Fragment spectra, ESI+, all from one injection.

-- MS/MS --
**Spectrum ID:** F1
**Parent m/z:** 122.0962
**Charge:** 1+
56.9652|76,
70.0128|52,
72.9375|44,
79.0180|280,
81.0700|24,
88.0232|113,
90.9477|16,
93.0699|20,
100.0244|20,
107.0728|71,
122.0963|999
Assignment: Likely formula C8H11N ([M+H]+, ion C8H12N+). Eluted at 4.7 min.

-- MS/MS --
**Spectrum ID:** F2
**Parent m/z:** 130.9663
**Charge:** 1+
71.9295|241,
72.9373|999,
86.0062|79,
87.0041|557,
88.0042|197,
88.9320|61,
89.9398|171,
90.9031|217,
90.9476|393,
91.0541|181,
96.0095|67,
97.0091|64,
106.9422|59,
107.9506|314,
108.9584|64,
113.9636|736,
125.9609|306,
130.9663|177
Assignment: Likely inorganic or metal-containing ion. (p = 0.80). Eluted at 4.8 min.

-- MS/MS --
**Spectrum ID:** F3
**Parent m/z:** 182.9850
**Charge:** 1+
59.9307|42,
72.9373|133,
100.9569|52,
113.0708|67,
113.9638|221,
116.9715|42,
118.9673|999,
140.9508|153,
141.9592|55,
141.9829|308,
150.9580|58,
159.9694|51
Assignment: Likely inorganic or metal-containing ion. (p = 0.80). Eluted at 4.8 min.

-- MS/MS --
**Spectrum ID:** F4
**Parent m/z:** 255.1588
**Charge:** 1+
57.0703|49 C4H9+ (loss of C10H14O4),
95.0856|43 C7H11+ (loss of C7H12O4),
109.1012|157 C8H13+ (loss of C6H10O4),
137.0960|90 C9H13O+ (loss of C5H10O3),
139.0753|131 C8H11O2+ (loss of C6H12O2),
149.1324|158 C11H17+ (loss of C3H6O4),
151.1484|125 C11H19+ (loss of C3H4O4),
167.1432|49 C11H19O+ (loss of C3H4O3),
195.1378|999 C12H19O2+ (loss of C2H4O2),
196.1415|54,
232.9281|50,
255.1584|49 precursor
Assignment: Likely formula C14H22O4 ([M+H]+, ion C14H23O4+). (p = 0.90). Eluted at 4.8 min.

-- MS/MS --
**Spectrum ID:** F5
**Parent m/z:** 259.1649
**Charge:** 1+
69.0701|862 C5H9+ (loss of C7H14N2O4),
111.1167|999 C8H15+ (loss of C4H8N2O4),
139.1117|357 C9H15O+ (loss of C3H8N2O3),
171.1378|749 C10H19O2+ (loss of C2H4N2O2),
215.1188|51,
224.1241|134,
259.1664|48 precursor
Assignment: Best ion formula, uncertain: C12H23N2O4+. (p = 0.53). Eluted at 4.9 min.

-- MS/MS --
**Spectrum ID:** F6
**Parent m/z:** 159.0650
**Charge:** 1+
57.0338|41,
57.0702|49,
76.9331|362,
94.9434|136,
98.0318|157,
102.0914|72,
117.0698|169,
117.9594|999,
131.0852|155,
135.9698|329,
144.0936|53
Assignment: Likely inorganic or metal-containing ion. This scan alone may not settle the call. (p = 0.78). Eluted at 5.0 min.

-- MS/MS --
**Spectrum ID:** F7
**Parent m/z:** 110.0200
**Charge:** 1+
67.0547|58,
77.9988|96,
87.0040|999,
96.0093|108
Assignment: Reads as magnesium adduct ion (MgC2H4N3O+). This scan alone may not settle the call. (p = 0.90). Eluted at 5.0 min.

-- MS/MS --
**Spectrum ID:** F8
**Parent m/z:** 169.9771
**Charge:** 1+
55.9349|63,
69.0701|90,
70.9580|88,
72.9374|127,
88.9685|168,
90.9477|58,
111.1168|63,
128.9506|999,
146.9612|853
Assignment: Likely inorganic or metal-containing ion. (p = 0.80). Eluted at 5.0 min.

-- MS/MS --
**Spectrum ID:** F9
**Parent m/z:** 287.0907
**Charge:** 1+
119.0494|45 C8H7O+ (loss of C8H8O4),
147.0438|540 C9H7O2+ (loss of C7H8O3),
167.0338|999 C8H7O4+ (loss of C8H8O),
185.0438|66 C8H9O5+ (loss of C8H6),
234.7366|43,
240.9093|82,
287.0909|975 precursor
Assignment: [M+H]+ of C16H14O5, probably Sakuranetin, COc1cc(O)c2c(c1)OC(c1ccc(O)cc1)CC2=O. (p = 0.73). Eluted at 5.0 min.
Candidates for C16H14O5 [M+H]+, with the chance of each: Sakuranetin, COc1cc(O)c2c(c1)OC(c1ccc(O)cc1)CC2=O (73%) | not listed (27%)

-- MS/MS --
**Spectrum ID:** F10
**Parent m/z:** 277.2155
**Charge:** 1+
67.0548|94 C5H7+,
79.0545|46 C6H7+ (loss of C12H22O2),
83.0859|45 C6H11+ (loss of C12H18O2),
93.0701|115 C7H9+ (loss of C11H20O2),
95.0856|43 C7H11+ (loss of C11H18O2),
107.0858|97 C8H11+ (loss of C10H18O2),
121.1009|247 C9H13+ (loss of C9H16O2),
123.0439|999 C7H7O2+ (loss of C11H22),
135.1173|133 C10H15+ (loss of C8H14O2),
149.0610|48,
163.0759|119 C10H11O2+ (loss of C8H18),
277.2167|245 precursor
Assignment: Likely formula C18H28O2 ([M+H]+, ion C18H29O2+). This scan alone may not settle the call. (p = 0.74). Eluted at 5.1 min.

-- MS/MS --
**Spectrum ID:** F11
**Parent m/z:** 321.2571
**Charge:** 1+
81.0699|57 C6H9+,
95.0853|71 C7H11+,
105.0698|62 C8H9+,
109.1010|25 C8H13+,
121.1010|26 C9H13+,
131.0854|53 C10H11+ (loss of C14H22),
145.1012|49 C11H13+ (loss of C13H20),
147.1163|24 C11H15+ (loss of C13H18),
157.1013|48 C12H13+ (loss of C12H20),
159.1171|116 C12H15+ (loss of C12H18),
171.1164|25 C13H15+ (loss of C11H18),
173.1323|44 C13H17+ (loss of C11H16),
211.1480|97 C16H19+ (loss of C8H14),
213.1640|50 C16H21+ (loss of C8H12),
227.1795|25 C17H23+ (loss of C7H10),
239.1796|25 C18H23+ (loss of C6H10),
265.1947|74 C20H25+ (loss of C4H8),
321.2574|999 precursor
Assignment: Best ion formula, uncertain: C24H33+. This scan alone may not settle the call. (p = 0.74). Eluted at 5.1 min.

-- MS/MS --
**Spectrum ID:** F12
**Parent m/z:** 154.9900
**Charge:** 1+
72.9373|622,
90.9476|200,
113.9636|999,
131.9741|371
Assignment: Likely inorganic or metal-containing ion. (p = 0.80). Eluted at 5.1 min.

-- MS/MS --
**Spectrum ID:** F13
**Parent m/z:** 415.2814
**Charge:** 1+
81.0700|15 C6H9+,
95.0851|14 C7H11+,
121.1005|16 C9H13+,
305.8164|15,
341.9762|18,
415.2807|999 precursor
Assignment: Best ion formula, uncertain: C24H40NaO4+. (p = 0.90). Eluted at 5.1 min.
Candidates for C24H40O4 [M+Na]+, with the chance of each: Dihydromerulinic acid A, CCCCCCCCCCCCCCCCCc1cc(O)cc(O)c1C(=O)O (11%) | 4-hydroxy-6-(2-oxononadecyl)pyran-2-one, CCCCCCCCCCCCCCCCCC(=O)Cc1cc(O)cc(=O)o1 (5%) | 2-hydroxy-6-(12-hydroxyheptadecyl)benzoic acid, CCCCCC(O)CCCCCCCCCCCc1cccc(O)c1C(=O)O (4%) | not listed (80%)

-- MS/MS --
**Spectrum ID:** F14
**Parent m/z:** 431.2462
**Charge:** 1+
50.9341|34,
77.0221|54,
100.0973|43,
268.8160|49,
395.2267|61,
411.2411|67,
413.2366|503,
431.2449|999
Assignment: Mass differences fit H2O to 413.2366, HF to 411.2411. Eluted at 5.1 min.

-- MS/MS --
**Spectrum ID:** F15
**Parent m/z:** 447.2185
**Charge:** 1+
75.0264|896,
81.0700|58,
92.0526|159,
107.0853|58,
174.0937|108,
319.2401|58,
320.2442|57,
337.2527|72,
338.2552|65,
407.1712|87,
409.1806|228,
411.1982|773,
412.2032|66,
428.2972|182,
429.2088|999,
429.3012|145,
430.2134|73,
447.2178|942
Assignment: Mass differences fit H2O to 429.2088, 2 H2O to 411.1982. Low-mass fragments fit 107.0853 C8H11+, 81.0700 C6H9+. Eluted at 5.1 min.

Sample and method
Organism: Rattus
Acquired on: Q Exactive
Preparation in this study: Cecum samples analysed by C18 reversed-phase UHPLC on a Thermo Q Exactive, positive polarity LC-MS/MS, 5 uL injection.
Material: cecum
Method: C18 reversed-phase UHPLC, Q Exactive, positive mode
Project: SEED - Rat Cecum
